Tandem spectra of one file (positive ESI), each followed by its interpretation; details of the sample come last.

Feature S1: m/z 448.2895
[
392.0648|62
325.2727|48 (C20H37O3+ (C2H5NO5 lost))
307.2627|48 (C20H35O2+ (C2H7NO6 lost))
259.1534|37 (C13H23O5+ (C9H19NO3 lost))
241.1585|84 (C17H21O+)
217.0334|37 (C8H9O7+)
214.1072|38 (C10H16NO4+)
185.0807|99 (C9H13O4+)
157.0130|82 (C6H5O5+)
129.0180|100 (C5H5O4+)
]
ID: Best ion formula, uncertain: C22H42NO8+. Elutes at 450 s.

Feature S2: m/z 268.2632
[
268.2632|100 (C17H34NO+ precursor)
251.2366|25 (C17H31O+ (NH3 lost))
233.2260|30 (C17H29+ (H2O + NH3 lost))
136.0617|49
97.1011|37 (C7H13+ (C10H21NO lost))
95.0854|29 (C7H11+ (C10H23NO lost))
83.0854|44 (C6H11+ (C11H23NO lost))
81.0698|25 (C6H9+ (C11H25NO lost))
69.0699|39 (C5H9+ (C12H25NO lost))
57.0701|32 (C4H9+)
]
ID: The ion is C17H34NO+. Elutes at 455 s.

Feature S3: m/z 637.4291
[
637.4307|82 (C36H61O9+ precursor)
173.1171|36 (C9H17O3+)
109.1011|100 (C8H13+)
95.0854|40 (C7H11+)
83.0854|30 (C6H11+)
81.0698|40 (C6H9+)
81.0335|46 (C5H5O+)
69.0699|29 (C5H9+)
69.0335|31 (C4H5O+)
67.0543|70 (C5H7+)
]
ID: Best ion formula, uncertain: C36H61O9+. Elutes at 448 s.

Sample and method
Instrument: Q Exactive
Sample metadata: method: C18 reverse phase, positive ESI, Q Exactive; material: fungal culture extract; time: 3 weeks; run type: medium control; extract: ethyl acetate
Project: Chemical and Genetic Fungal Diversity
MassIVE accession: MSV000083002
